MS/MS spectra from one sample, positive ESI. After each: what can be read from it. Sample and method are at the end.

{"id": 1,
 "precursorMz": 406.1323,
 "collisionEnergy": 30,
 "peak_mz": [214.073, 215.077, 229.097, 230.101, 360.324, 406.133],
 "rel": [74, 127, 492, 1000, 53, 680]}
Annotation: Ion formula probably C14H25NNaO11+. This scan alone may not settle the call.

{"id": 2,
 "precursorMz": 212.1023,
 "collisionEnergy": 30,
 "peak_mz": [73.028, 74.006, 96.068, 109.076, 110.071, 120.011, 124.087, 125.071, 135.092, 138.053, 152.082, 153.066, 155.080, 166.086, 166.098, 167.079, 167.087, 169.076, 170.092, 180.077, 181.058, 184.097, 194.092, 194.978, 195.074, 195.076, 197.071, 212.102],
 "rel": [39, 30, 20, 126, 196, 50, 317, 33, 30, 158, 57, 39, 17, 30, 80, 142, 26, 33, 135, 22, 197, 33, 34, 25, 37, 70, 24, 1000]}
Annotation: Ion formula probably C9H14N3O3+. This ion alone may not settle the call.

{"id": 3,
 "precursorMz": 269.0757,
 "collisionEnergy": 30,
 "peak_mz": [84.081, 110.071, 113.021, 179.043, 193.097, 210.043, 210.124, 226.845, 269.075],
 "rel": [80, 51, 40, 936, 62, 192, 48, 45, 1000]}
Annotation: By mass alone: 110.071 C5H8N3+, 84.081 C5H10N+.

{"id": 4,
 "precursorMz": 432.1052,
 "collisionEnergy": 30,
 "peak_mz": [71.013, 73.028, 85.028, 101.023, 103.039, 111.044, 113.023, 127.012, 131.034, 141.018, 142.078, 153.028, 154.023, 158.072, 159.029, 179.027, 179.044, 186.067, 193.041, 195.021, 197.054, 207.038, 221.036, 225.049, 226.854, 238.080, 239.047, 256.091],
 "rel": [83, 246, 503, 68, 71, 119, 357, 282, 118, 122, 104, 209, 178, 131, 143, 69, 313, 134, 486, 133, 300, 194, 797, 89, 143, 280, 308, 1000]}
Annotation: By mass alone: 113.023 C5H5O3+, 85.028 C4H5O2+, 73.028 C3H5O2+.

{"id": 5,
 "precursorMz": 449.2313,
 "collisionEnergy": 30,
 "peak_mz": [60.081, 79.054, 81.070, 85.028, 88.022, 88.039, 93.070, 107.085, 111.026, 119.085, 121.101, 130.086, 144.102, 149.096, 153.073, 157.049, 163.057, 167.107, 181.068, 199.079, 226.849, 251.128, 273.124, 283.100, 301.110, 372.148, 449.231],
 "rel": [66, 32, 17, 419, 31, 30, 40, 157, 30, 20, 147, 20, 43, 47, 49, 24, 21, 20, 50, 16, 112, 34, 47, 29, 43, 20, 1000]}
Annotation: Formula candidates: C20H37N2O7S+ (85% of fragment height). Under C20H37N2O7S+: assigned ions: 121.101 C9H13+, 107.085 C8H11+, 85.028 C4H5O2+.

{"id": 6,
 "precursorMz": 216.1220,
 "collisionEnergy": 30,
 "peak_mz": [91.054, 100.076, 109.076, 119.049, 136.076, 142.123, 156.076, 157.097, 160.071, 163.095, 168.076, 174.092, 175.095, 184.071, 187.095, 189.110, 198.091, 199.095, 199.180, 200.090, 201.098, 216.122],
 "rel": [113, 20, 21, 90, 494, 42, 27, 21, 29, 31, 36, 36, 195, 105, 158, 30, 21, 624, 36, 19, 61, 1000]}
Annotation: Losses from the precursor: NH3 to 199.095. By mass alone: 142.123 C8H16NO+.

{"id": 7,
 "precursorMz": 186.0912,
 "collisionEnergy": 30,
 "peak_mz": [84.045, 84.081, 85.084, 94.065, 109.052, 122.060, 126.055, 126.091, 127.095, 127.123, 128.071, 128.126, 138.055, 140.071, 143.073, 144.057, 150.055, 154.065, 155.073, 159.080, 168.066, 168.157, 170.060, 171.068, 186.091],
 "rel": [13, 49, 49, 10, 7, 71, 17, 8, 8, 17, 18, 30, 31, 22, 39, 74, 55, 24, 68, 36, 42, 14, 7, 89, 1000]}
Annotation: Fragments: 170.060 C11H8NO+, 159.080 C11H11O+, 154.065 C11H8N+, 122.060 C7H8NO+, 94.065 C6H8N+, 84.045 C4H6NO+. Ion formula probably C12H12NO+.

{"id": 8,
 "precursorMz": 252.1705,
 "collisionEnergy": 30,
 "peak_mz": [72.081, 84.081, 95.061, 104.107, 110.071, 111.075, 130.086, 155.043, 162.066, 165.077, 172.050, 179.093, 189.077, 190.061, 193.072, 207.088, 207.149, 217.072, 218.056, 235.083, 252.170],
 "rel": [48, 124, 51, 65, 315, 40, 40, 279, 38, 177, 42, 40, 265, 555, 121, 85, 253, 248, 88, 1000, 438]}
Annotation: Ion formula probably C13H22N3O2+. This scan alone may not settle the call.

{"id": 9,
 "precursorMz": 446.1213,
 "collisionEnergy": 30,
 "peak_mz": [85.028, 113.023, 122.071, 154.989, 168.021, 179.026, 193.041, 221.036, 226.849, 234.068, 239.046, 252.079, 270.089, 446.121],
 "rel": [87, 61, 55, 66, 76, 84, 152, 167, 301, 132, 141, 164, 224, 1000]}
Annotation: Losses from the precursor: C6H8O6 to 270.089. By mass alone: 122.071 C6H8N3+, 113.023 C5H5O3+, 85.028 C4H5O2+.

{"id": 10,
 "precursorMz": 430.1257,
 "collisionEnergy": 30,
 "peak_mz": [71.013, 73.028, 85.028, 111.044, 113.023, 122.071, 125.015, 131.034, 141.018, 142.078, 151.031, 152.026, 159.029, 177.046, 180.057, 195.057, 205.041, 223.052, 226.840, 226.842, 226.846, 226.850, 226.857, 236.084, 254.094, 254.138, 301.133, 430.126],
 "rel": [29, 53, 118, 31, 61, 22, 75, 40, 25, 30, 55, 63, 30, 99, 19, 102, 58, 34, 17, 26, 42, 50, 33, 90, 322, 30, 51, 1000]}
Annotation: Assigned ions: 254.094 C13H17ClNO2+, 195.057 C11H12ClO+, 85.028 C4H5O2+. Ion C19H25ClNO8+, likely [M+H]+ of C19H24ClNO8; structure open.
Candidates for C19H24ClNO8 [M+H]+, with the chance of each: 0.13 CNC1(c2ccccc2Cl)CCCC(OC2OC(C(=O)O)C(O)C(O)C2O)C1=O (in silico) | 0.87 none of these

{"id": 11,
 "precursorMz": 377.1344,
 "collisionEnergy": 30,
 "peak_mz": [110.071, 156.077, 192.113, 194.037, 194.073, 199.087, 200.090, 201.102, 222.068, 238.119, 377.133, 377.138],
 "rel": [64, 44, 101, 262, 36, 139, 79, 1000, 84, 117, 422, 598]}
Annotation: Losses from the precursor: C6H8O6 to 201.102. By mass alone: 110.071 C5H8N3+.

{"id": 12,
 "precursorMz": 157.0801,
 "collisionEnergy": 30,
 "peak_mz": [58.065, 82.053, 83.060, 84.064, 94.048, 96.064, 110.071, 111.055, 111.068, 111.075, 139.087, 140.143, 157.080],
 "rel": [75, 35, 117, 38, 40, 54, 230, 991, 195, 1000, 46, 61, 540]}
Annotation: The ion is C6H10N3O2+. Likely class: Carboxylic acids and derivatives. What was isolated is the M+1 isotope of that ion.

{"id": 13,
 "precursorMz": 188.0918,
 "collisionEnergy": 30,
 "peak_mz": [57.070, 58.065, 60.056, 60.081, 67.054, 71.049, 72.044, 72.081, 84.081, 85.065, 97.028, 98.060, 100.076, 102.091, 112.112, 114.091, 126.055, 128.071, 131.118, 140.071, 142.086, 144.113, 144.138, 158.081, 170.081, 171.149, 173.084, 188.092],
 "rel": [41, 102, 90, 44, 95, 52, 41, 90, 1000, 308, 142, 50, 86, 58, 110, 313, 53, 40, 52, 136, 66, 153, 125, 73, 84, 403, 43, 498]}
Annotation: Ion formula probably C8H14NO4+. This ion alone may not settle the call.

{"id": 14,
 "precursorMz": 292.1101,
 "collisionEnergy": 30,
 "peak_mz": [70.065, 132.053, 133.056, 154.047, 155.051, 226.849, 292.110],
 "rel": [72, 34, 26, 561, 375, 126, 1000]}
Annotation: Ion C11H16N4NaO4+, likely [M+Na]+ of C11H16N4O4; structure open. What was isolated is the M+1 isotope of that ion.

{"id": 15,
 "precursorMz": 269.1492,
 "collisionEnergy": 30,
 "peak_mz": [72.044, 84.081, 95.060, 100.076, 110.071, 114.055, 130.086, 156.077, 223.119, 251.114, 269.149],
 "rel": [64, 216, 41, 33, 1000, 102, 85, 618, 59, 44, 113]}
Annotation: Ion formula probably C13H21N2O4+. This scan alone may not settle the call.
